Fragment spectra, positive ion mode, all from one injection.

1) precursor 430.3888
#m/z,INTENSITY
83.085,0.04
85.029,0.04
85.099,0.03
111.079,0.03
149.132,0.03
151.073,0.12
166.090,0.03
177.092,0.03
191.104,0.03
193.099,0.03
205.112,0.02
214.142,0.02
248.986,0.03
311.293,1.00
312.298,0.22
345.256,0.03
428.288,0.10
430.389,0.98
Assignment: [M]+ of C25H52NO4; a weak lead is bis(2-hydroxyethyl)-methyl-(2-octadecanoyloxyethyl)azanium, CCCCCCCCCCCCCCCCCC(=O)OCC[N+](C)(CCO)CCO or something close to it. It comes off at 357 s.
Assigned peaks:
  151.073 = C9H11O2+
  311.293 = C20H39O2+
  430.389 = C25H52NO4+ (precursor)
Structure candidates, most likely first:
  bis(2-hydroxyethyl)-methyl-(2-octadecanoyloxyethyl)azanium, CCCCCCCCCCCCCCCCCC(=O)OCC[N+](C)(CCO)CCO as [M]+ 0.57
  2-(2-prop-2-enoxyethoxy)ethyl octadecanoate, C=CCOCCOCCOC(=O)CCCCCCCCCCCCCCCCC as [M+NH4]+ 0.04
  2-[2-[2-(methylamino)ethoxy]ethoxy]ethyl octadecanoate, CCCCCCCCCCCCCCCCCC(=O)OCCOCCOCCNC as [M+H]+ 0.03
  something else 0.36

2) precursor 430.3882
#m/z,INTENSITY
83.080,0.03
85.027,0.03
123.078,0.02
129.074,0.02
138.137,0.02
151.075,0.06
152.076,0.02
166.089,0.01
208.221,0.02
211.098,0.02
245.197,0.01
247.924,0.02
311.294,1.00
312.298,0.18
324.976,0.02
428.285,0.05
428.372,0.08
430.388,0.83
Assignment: [M]+ of C25H52NO4; a weak lead is bis(2-hydroxyethyl)-methyl-(2-octadecanoyloxyethyl)azanium, CCCCCCCCCCCCCCCCCC(=O)OCC[N+](C)(CCO)CCO or something close to it. It comes off at 357 s.
Assigned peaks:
  151.075 = C9H11O2+
  311.294 = C20H39O2+
  430.388 = C25H52NO4+ (precursor)
Structure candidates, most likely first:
  bis(2-hydroxyethyl)-methyl-(2-octadecanoyloxyethyl)azanium, CCCCCCCCCCCCCCCCCC(=O)OCC[N+](C)(CCO)CCO as [M]+ 0.59
  2-(2-prop-2-enoxyethoxy)ethyl octadecanoate, C=CCOCCOCCOC(=O)CCCCCCCCCCCCCCCCC as [M+NH4]+ 0.04
  2-[2-[2-(methylamino)ethoxy]ethoxy]ethyl octadecanoate, CCCCCCCCCCCCCCCCCC(=O)OCCOCCOCCNC as [M+H]+ 0.03
  something else 0.34

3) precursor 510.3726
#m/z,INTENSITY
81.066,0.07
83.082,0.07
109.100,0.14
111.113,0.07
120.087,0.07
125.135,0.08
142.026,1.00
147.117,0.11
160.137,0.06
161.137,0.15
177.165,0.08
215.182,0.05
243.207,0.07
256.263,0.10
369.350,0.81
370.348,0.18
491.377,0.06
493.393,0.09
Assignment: [M+H]+ of C29H52NO4P; a weak lead is CC(C)CCCC(C)C1CCC2C3CC=C4CC(OP(=O)(O)OCCN)CCC4(C)C3CCC12C or something close to it. A better scan would help confirm this. It comes off at 374 s.
Assigned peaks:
  109.100 = C8H13+
  142.026 = C2H9NO4P+
  147.117 = C11H15+
  243.207 = C18H27+
  256.263 = C16H34NO+
  369.350 = C27H45+
Structure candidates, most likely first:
  CC(C)CCCC(C)C1CCC2C3CC=C4CC(OP(=O)(O)OCCN)CCC4(C)C3CCC12C as [M+H]+ 0.36
  CC(C)CCCC(C)C1CCC2C3CC=C4CC(OP5(=O)OCCO5)CCC4(C)C3CCC12C as [M+NH4]+ 0.07
  something else 0.57

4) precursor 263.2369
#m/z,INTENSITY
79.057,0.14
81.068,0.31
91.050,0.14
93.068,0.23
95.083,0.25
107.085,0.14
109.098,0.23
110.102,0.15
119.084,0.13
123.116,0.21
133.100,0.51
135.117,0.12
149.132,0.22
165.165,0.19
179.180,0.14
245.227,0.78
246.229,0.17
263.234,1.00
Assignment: The ion is C18H31O+. Possibly formed in the source. It comes off at 390 s.

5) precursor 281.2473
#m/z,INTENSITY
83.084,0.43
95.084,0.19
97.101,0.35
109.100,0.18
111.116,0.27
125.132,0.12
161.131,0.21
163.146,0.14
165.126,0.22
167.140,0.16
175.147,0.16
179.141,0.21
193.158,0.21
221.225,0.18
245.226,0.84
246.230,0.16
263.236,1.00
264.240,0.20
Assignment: C18H33O2+; most likely C18H32O2 as [M+H]+. No structure assigned. Class: Fatty Acyls. It comes off at 389 s.
Assigned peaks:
  83.084 = C6H11+
  95.084 = C7H11+
  97.101 = C7H13+
  109.100 = C8H13+
  111.116 = C8H15+
  125.132 = C9H17+
  163.146 = C12H19+
  165.126 = C11H17O+
  167.140 = C11H19O+
  179.141 = C12H19O+
  193.158 = C13H21O+ loss of C5H12O
  221.225 = C16H29+ loss of C2H4O2
  245.226 = C18H29+ loss of 2 H2O
  263.236 = C18H31O+ loss of H2O

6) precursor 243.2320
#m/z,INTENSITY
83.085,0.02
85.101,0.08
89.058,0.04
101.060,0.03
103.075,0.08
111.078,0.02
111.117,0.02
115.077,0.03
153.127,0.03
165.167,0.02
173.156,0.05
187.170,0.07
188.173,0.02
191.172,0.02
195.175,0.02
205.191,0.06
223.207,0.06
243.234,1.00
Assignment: Losses from the precursor: C4H8 to 187.170. Low-mass fragments fit 111.117 C8H15+, 101.060 C5H9O2+, 89.058 C4H9O2+, 85.101 C6H13+, 83.085 C6H11+. Commonly read as 89.058 (polyethylene glycol unit), though other structures fit. It comes off at 383 s.

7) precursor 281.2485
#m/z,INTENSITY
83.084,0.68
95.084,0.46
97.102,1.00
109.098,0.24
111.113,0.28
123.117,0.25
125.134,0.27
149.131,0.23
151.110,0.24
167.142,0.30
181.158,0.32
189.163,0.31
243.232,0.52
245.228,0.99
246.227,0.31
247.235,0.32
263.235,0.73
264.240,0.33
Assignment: The ion is C18H33O2+. A better scan would help confirm this. It comes off at 388 s.
Assigned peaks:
  83.084 = C6H11+
  95.084 = C7H11+
  97.102 = C7H13+
  123.117 = C9H15+
  149.131 = C11H17+
  151.110 = C10H15O+
  167.142 = C11H19O+
  181.158 = C12H21O+
  263.235 = C18H31O+ loss of H2O

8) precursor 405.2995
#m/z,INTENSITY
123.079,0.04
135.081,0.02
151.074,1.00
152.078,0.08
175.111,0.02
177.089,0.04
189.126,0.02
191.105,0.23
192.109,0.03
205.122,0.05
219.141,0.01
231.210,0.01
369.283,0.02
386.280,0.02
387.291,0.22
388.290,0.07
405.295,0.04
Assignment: [M+H]+ of C25H40O4; probably 11'-Carboxy-gamma-chromanol, Cc1c(O)cc2c(c1C)OC(C)(CCCC(C)CCCC(C)CCC(=O)O)CC2 or a near isomer. Class: Prenol lipids. It comes off at 357 s.
Assigned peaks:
  151.074 = C9H11O2+
  191.105 = C12H15O2+
  205.122 = C13H17O2+
  405.295 = C25H41O4+ (precursor)
Structure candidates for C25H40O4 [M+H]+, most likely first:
  11'-Carboxy-gamma-chromanol, Cc1c(O)cc2c(c1C)OC(C)(CCCC(C)CCCC(C)CCC(=O)O)CC2 0.71
  something else 0.29

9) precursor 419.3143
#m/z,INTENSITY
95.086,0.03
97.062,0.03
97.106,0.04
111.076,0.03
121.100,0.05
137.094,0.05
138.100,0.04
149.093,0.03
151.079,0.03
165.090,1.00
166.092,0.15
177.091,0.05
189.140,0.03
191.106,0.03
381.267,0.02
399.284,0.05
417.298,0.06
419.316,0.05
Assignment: C26H43O4+; most likely C26H42O4 as [M+H]+. No structure assigned. It comes off at 378 s.
Assigned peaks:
  121.100 = C9H13+
  137.094 = C9H13O+
  165.090 = C10H13O2+
  419.316 = C26H43O4+ (precursor)
Structure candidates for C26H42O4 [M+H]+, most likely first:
  11'-Carboxy-alpha-chromanol, Cc1c(C)c2c(c(C)c1O)CCC(C)(CCCC(C)CCCC(C)CCC(=O)O)O2 0.50
  CCCCCCOCCCCCCC(=O)C1(C)CCc2c(C)c(O)c(C)c(C)c2O1 0.03
  something else 0.47

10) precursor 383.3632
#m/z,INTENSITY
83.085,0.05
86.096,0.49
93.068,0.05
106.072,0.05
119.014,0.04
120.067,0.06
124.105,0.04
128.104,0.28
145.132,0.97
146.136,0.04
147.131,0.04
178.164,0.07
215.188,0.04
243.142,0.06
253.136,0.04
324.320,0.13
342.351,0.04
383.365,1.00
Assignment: Low-mass fragments fit 86.096 C5H12N+, 83.085 C6H11+. Commonly read as 86.096 (leucine or isoleucine immonium), though other structures fit. Candidate ion formulas, none certain: C23H47N2O2+, score 0.35. It comes off at 363 s.

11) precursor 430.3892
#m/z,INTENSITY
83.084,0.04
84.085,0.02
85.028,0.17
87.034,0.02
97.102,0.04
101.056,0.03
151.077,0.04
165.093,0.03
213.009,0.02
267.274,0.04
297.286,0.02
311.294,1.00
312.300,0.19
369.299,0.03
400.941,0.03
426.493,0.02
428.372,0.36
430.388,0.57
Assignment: Best ion formula, uncertain: C25H52NO4+. It comes off at 358 s.
Assigned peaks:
  85.028 = C4H5O2+
  311.294 = C20H39O2+
  430.388 = C25H52NO4+ (precursor)
Structure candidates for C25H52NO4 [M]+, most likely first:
  bis(2-hydroxyethyl)-methyl-(2-octadecanoyloxyethyl)azanium, CCCCCCCCCCCCCCCCCC(=O)OCC[N+](C)(CCO)CCO 0.21
  something else 0.79

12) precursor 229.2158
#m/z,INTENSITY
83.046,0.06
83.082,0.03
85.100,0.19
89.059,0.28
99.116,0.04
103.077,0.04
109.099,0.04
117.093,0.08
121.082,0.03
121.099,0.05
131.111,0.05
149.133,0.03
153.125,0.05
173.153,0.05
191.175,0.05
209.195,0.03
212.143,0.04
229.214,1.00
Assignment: The ion is C14H29O2+. A better scan would help confirm this. It comes off at 365 s.

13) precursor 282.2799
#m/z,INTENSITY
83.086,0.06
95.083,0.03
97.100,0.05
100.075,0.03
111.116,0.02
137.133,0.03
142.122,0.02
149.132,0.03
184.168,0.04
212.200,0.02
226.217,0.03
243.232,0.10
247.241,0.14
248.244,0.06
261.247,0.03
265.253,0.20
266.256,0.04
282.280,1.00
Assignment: Probably FA 18:1 amide, C18H35NO, as [M+H]+. It comes off at 385 s.
Assigned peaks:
  83.086 = C6H11+
  97.100 = C7H13+
  100.075 = C5H10NO+
  111.116 = C8H15+
  137.133 = C10H17+
  142.122 = C8H16NO+
  149.132 = C11H17+
  184.168 = C11H22NO+ loss of C7H14
  212.200 = C13H26NO+ loss of C5H10
  247.241 = C18H31+ loss of H2O + NH3
  265.253 = C18H33O+ loss of NH3
  282.280 = C18H36NO+ (precursor)

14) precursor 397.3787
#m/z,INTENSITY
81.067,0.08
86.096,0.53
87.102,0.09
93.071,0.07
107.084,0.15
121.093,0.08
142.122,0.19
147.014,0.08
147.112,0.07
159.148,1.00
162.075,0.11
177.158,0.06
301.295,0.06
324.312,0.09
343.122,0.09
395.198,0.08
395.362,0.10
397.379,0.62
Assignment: C24H49N2O2+; most likely C24H48N2O2 as [M+H]+. No structure assigned. A better scan would help confirm this. It comes off at 380 s.
Assigned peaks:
  86.096 = C5H12N+
  107.084 = C8H11+
  142.122 = C8H16NO+
  147.112 = C6H15N2O2+
  159.148 = C8H19N2O+
  177.158 = C8H21N2O2+
  397.379 = C24H49N2O2+ (precursor)
Structure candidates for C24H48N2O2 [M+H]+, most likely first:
  CCCCCCCCCCCCCCCC(=O)NCCCCCNC(=O)CC (in silico) 0.12
  something else 0.88

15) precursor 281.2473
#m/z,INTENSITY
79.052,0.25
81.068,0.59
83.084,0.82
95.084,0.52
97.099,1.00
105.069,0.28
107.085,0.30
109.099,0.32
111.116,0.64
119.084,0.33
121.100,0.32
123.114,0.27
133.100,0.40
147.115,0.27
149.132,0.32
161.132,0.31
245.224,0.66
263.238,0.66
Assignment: C18H33O2+; most likely C18H32O2 as [M+H]+. No structure assigned. Class: Fatty Acyls. It comes off at 390 s.
Assigned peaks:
  81.068 = C6H9+
  83.084 = C6H11+
  95.084 = C7H11+
  97.099 = C7H13+
  105.069 = C8H9+
  107.085 = C8H11+
  111.116 = C8H15+
  119.084 = C9H11+
  121.100 = C9H13+
  133.100 = C10H13+
  147.115 = C11H15+
  149.132 = C11H17+
  245.224 = C18H29+ loss of 2 H2O

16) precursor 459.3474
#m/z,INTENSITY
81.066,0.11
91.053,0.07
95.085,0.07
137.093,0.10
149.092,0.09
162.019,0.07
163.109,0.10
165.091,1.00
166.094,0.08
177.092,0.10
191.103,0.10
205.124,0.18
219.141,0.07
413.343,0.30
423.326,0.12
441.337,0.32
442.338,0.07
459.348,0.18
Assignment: C29H47O4+; most likely C29H46O4 as [M+H]+. No structure assigned. A better scan would help confirm this. It comes off at 390 s.
Assigned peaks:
  91.053 = C7H7+
  95.085 = C7H11+
  165.091 = C10H13O2+
  423.326 = C29H43O2+ loss of 2 H2O
  441.337 = C29H45O3+ loss of H2O
  459.348 = C29H47O4+ (precursor)
Structure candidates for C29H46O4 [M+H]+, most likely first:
  Cc1c(C)c2c(c(C=O)c1O)CCC(C)(C(=O)CCC(C)CCCC(C)CCCC(C)C)O2 0.16
  CC(=CCCC(C)CCCC(C)CCCC1(C)CCc2c(C)c(O)c(C)c(C)c2O1)C(=O)O (in silico) 0.09
  something else 0.75

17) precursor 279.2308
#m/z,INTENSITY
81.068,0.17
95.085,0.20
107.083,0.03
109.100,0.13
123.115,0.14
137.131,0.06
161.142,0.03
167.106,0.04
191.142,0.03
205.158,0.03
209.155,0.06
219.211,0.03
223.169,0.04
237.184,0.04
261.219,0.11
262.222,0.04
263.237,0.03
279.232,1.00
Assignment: The ion is C18H31O2+. Class: Fatty Acyls. It comes off at 362 s.
Assigned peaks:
  81.068 = C6H9+
  95.085 = C7H11+
  109.100 = C8H13+
  123.115 = C9H15+
  137.131 = C10H17+
  167.106 = C10H15O2+
  191.142 = C13H19O+ loss of C5H12O
  205.158 = C14H21O+ loss of C4H10O
  219.211 = C16H27+ loss of C2H4O2
  223.169 = C14H23O2+ loss of C4H8
  237.184 = C15H25O2+ loss of C3H6
  261.219 = C18H29O+ loss of H2O
  279.232 = C18H31O2+ (precursor)

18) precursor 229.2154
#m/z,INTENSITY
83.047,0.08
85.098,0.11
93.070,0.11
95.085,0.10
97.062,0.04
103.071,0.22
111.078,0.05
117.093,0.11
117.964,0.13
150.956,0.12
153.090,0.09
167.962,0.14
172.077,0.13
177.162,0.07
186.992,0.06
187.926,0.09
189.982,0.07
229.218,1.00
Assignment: Not annotated. It comes off at 360 s.

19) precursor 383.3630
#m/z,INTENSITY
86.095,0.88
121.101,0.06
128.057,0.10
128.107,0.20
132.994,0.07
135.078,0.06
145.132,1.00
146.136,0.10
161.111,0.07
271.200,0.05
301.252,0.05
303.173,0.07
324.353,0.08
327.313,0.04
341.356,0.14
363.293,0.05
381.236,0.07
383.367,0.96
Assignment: Low-mass fragments fit 128.107 C7H14NO+, 121.101 C9H13+, 86.095 C5H12N+. Commonly read as 86.095 (leucine or isoleucine immonium), though other structures fit. Candidate ion formulas, none certain: C23H47N2O2+, score 0.40. It comes off at 365 s.

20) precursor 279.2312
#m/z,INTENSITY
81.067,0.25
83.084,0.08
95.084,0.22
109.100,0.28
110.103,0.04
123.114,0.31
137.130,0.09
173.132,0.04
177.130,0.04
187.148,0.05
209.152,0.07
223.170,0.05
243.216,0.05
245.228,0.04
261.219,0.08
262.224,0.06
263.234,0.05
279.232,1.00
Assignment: The ion is C18H31O2+. A better scan would help confirm this. It comes off at 363 s.

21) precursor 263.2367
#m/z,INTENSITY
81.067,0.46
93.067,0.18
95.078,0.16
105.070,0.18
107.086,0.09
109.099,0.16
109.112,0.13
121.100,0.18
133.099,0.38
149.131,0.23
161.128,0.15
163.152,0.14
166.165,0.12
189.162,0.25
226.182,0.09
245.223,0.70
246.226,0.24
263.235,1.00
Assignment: The ion is C18H31O+. Possibly formed in the source. It comes off at 389 s.

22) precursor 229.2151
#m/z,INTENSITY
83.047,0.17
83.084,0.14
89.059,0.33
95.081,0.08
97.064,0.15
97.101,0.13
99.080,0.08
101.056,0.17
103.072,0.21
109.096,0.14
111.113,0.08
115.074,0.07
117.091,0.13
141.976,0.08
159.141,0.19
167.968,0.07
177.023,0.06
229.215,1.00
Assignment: The ion is C14H29O2+. It comes off at 364 s.

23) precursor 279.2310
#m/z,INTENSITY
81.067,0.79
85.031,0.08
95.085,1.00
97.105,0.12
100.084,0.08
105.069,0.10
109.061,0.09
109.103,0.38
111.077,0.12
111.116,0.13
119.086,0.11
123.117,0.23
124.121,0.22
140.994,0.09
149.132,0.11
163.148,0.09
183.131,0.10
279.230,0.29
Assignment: C18H31O2+; most likely C18H30O2 as [M+H]+. No structure assigned. It comes off at 364 s.

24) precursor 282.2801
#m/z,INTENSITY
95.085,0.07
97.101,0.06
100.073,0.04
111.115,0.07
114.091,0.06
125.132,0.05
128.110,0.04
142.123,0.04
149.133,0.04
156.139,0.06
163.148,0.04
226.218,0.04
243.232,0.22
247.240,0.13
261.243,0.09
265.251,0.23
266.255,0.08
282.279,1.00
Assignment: C18H36NO+; most likely C18H35NO as [M+H]+. No structure assigned. It comes off at 384 s.
Assigned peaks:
  95.085 = C7H11+
  97.101 = C7H13+
  111.115 = C8H15+
  114.091 = C6H12NO+
  125.132 = C9H17+
  142.123 = C8H16NO+
  149.133 = C11H17+
  247.240 = C18H31+ loss of H2O + NH3
  265.251 = C18H33O+ loss of NH3
  282.279 = C18H36NO+ (precursor)

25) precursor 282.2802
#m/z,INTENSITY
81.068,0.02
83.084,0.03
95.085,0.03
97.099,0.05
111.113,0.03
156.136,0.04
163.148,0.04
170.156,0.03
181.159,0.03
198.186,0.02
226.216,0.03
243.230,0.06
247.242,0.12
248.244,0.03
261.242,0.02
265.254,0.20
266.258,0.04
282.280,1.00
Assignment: Losses from the precursor: H2O + NH3 to 247.242, C4H8 to 226.216. Low-mass fragments fit 95.085 C7H11+. It comes off at 386 s.

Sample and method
Sample origin: Homo sapiens
Mass spectrometer: maXis
Run details: extract: methanol-water (1:1); clinical group: healthy; material: feces; method: reverse phase C18, ESI positive, maXis II
Data set: twin study
Keywords: fecal, NAFLD, twins
